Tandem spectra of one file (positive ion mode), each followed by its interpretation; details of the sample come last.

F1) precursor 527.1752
strong (>30%): 181.0492 [C9H9O4+]
medium (5-30%): 97.0467 109.0316 153.0524 182.0552 185.0782 199.0610 [C9H11O5+] 325.0930 [C15H17O8+] 343.1002 [C15H19O9+ loss of C9H12O4] 356.2495
weak (<5%): 139.0386 [C7H7O3+] 139.0738 [C8H11O2+] 179.1102 189.0405 [C7H9O6+] 197.0786 [C10H13O4+] 204.0400 246.0765 285.0698 344.0868 429.0177 449.1267 [C18H25O13+ loss of C6H6] 525.2360
-> C24H31O13+; most likely C24H30O13 as [M+H]+. No structure assigned. Estimated probability 0.84. It comes off at 3.3 min.
Structure candidates for C24H30O13 [M+H]+, most likely first: COc1cc(C(=O)OCC2OC(Oc3cc(OC)c(OC)c(OC)c3)C(O)C(O)C2O)cc(OC)c1O: 0.20; COc1cc(OC)c(OC2OC(COC(=O)c3cc(OC)c(O)c(OC)c3)C(O)C(O)C2O)c(OC)c1 (in silico): 0.03; not listed: 0.77

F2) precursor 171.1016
strong (>30%): 97.1004 [C7H13+ loss of C2H2O3] 125.0958 [C8H13O+ loss of CH2O2] 171.1011 [C9H15O3+ (precursor)]
medium (5-30%): 79.0561 83.0461 83.0834 83.1005 83.1168 93.0710 [C7H9+ loss of C2H6O3] 97.1290 98.1043 101.0575 107.0852 [C8H11+ loss of CH2O2 + H2O] 111.0855 126.0990 127.0810 132.0017 135.0788 [C9H11O+ loss of 2 H2O] 137.0953 143.1036 159.0679 169.0698
-> Ion formula C9H15O3+; adduct and structure open. A better scan would help confirm this. Estimated probability 0.97. It comes off at 3.2 min.

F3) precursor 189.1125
strong (>30%): 125.0952 [C8H13O+ loss of CH2O2 + H2O] 171.1013 [C9H15O3+ loss of H2O] 189.1124 [C9H17O4+ (precursor)]
medium (5-30%): 97.1014 [C7H13+ loss of C2H4O4] 107.0872 [C8H11+ loss of CH6O4] 135.0796 [C9H11O+ loss of 3 H2O] 143.1080 [C8H15O2+ loss of CH2O2] 172.1045
weak (<5%): 81.0684 83.0805 91.0544 97.0800 98.1070 99.0825 123.9794 124.0813 133.1028 136.0858 144.0414 157.1460 179.0569 180.0730
-> Tentatively Azelaic acid, O=C(O)CCCCCCCC(=O)O or a related isomer (C9H16O4, [M+H]+). Estimated probability 0.65. It comes off at 3.2 min.
Structure candidates for C9H16O4 [M+H]+, most likely first: Azelaic acid, O=C(O)CCCCCCCC(=O)O: 0.34; not listed: 0.66

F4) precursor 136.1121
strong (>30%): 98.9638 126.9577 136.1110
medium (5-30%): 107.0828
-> Ion formula probably C9H14N+. It comes off at 3.6 min.

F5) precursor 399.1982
strong (>30%): 211.0938
medium (5-30%): 212.0963 213.1116 383.1583 397.2035 399.1998 [C18H32NaO8+ (precursor)]
weak (<5%): 151.1126 157.0861 179.0356 180.0783 183.0603 190.1338 193.0649 205.0276 209.0855 231.0757 255.0544 257.1182 [C16H17O3+ loss of C2H15NaO5] 268.1284 279.0967 310.1654 341.1545
-> Ion formula probably C18H32NaO8+. Another ion of the same compound would help confirm this. Estimated probability 0.88. It comes off at 3.2 min.

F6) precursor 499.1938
strong (>30%): 151.0381 499.1939 [C25H32NaO9+ (precursor)]
medium (5-30%): 152.0422 155.1069 [C9H15O2+] 169.0750 170.0546 177.1161 185.0813 [C9H13O4+] 195.0638 208.1225 209.0682 249.1141 [C14H17O4+] 296.0997 313.0923 430.1495 432.4516 464.1169 487.5844 488.1515 491.1549 497.2353 497.2692
-> C25H32NaO9+; most likely C25H32O9 as [M+Na]+. No structure assigned. Another ion of the same compound would help confirm this. Estimated probability 0.83. It comes off at 3.4 min.

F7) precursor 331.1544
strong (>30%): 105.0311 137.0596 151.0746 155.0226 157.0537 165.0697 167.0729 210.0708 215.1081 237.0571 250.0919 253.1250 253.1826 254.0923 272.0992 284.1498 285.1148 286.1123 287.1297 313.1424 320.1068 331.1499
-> Ion formula probably C19H23O5+. Some main peaks are unassigned, so the spectrum may be mixed. It comes off at 3.5 min.

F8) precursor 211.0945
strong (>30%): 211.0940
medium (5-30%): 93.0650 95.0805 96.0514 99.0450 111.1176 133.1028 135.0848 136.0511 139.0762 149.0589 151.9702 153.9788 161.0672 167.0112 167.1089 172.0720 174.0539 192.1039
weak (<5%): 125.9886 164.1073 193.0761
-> Ion formula C11H15O4+; adduct and structure open. A better scan would help confirm this. It comes off at 3.2 min.

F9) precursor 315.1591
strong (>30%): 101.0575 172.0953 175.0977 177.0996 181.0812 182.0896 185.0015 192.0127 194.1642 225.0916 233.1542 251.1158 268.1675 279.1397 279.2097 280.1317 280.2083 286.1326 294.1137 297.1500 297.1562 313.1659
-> Ion formula probably C19H23O4+. A better scan would help confirm this. Some main peaks are unassigned, so the spectrum may be mixed. It comes off at 3.4 min.

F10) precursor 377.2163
strong (>30%): 125.0952 [C8H13O+] 171.1013 [C9H15O3+] 189.1136 [C9H17O4+ loss of C9H16O4]
medium (5-30%): 97.1035 127.0765 [C7H11O2+] 133.0683 137.0627 153.0860 155.0722 172.1060 183.0630 [C9H11O4+ loss of C9H22O4] 190.1167 194.0783 219.0579 227.0561 251.0749 [C9H15O8+ loss of C9H18] 271.9417 298.1430 307.0956 317.1086 346.0832 358.9968
-> Ion formula probably C18H33O8+. Estimated probability 0.84. It comes off at 3.2 min.

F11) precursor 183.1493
strong (>30%): 156.1375 [C9H18NO+ loss of HCN] 183.1492 [C10H19N2O+ (precursor)]
medium (5-30%): 89.0583 97.9663 117.9841 123.0769 136.0510 141.0570 142.0444 143.9971 145.0320 149.0695 154.0504 157.1417 159.9755 160.0005 160.0484 161.9752 163.0839 164.0410 177.9790 180.0223
-> C10H19N2O+; most likely C10H18N2O as [M+H]+. No structure assigned. A better scan would help confirm this. Estimated probability 0.75. It comes off at 3.3 min.

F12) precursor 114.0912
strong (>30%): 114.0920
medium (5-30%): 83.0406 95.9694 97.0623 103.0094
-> Ion formula probably C6H12NO+. It comes off at 3.4 min.

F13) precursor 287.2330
strong (>30%): 184.1679 [C11H22NO+ loss of C4H9NO2] 287.2372
medium (5-30%): 84.0576 106.9284 108.0551 122.0986 127.1125 [C8H15O+ loss of C7H16N2O2] 135.1126 [C5H15N2O2+ loss of C10H16O] 170.8472 184.0339 184.9855 185.1733 215.0617 219.0051 220.2054 238.0389 260.1109 266.0828 269.1333 271.2695 276.0532 285.2784
-> Ion formula probably C15H31N2O3+. Estimated probability 0.59. It comes off at 3.3 min.
Structure candidates for C15H30N2O3 [M+H]+, most likely first: carboxymethyl-dimethyl-[3-(octanoylamino)propyl]azanium, CCCCCCCC(=O)NCCC[N+](C)(C)CC(=O)[O-]: 0.20; not listed: 0.80

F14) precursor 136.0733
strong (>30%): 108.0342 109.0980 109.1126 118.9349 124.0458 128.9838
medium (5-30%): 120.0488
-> Ion formula probably C6H11NNaO+. Another ion of the same compound would help confirm this. It comes off at 3.6 min.

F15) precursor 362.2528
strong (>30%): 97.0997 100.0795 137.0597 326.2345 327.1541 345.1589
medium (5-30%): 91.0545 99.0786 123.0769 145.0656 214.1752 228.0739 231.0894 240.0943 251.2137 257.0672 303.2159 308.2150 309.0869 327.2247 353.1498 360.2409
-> Ion formula C18H36NO6+; adduct and structure open. A better scan would help confirm this. Some main peaks are unassigned, so the spectrum may be mixed. It comes off at 3.3 min.

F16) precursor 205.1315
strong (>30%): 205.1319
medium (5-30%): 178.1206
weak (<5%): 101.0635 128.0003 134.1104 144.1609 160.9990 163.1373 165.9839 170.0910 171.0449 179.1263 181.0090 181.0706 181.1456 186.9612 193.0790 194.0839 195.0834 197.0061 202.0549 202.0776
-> Ion formula probably C10H18N2NaO+. Another ion of the same compound would help confirm this. It comes off at 3.3 min.

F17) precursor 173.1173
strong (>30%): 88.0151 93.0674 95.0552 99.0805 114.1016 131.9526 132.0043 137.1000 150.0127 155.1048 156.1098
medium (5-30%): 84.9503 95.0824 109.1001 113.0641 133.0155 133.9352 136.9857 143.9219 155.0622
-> Ion formula probably C9H17O3+. Some main peaks are unassigned, so the spectrum may be mixed. It comes off at 3.6 min.

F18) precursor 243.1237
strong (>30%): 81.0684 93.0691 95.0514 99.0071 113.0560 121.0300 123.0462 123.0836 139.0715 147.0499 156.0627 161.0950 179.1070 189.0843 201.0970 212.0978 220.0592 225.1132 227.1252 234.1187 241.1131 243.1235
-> Ion formula probably C12H19O5+. Some main peaks are unassigned, so the spectrum may be mixed. It comes off at 3.6 min.

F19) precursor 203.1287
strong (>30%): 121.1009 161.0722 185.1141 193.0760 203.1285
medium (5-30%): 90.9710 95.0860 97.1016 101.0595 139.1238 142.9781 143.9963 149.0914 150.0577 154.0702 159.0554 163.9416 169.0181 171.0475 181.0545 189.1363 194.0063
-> Ion formula probably C10H19O4+. Some main peaks are unassigned, so the spectrum may be mixed. It comes off at 3.6 min.

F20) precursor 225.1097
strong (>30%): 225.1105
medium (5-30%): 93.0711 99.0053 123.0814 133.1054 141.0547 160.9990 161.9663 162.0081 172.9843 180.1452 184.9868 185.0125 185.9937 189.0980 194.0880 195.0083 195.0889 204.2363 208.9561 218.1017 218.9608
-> Ion formula C10H18NaO4+; adduct and structure open. Another ion of the same compound would help confirm this. Some main peaks are unassigned, so the spectrum may be mixed. It comes off at 3.6 min.

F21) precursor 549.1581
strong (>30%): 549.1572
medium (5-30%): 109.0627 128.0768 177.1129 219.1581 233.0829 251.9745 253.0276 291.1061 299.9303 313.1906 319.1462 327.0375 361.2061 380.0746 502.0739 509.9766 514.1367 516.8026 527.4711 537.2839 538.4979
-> Ion formula probably C24H30NaO13+. Another ion of the same compound would help confirm this. It comes off at 3.3 min.

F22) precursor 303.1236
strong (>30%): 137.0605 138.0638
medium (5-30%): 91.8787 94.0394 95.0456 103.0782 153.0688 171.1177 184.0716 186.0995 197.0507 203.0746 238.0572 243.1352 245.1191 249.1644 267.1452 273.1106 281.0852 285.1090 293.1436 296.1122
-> Ion formula probably C17H19O5+. Some main peaks are unassigned, so the spectrum may be mixed. It comes off at 3.5 min.

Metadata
Source: Homo sapiens
Acquired on: maXis
Extract: ethanol-water (1:1)
Method: maXis Impact, ESI positive
Time: 4 months after first collection (Time2)
Material: phone surface swab
Dataset: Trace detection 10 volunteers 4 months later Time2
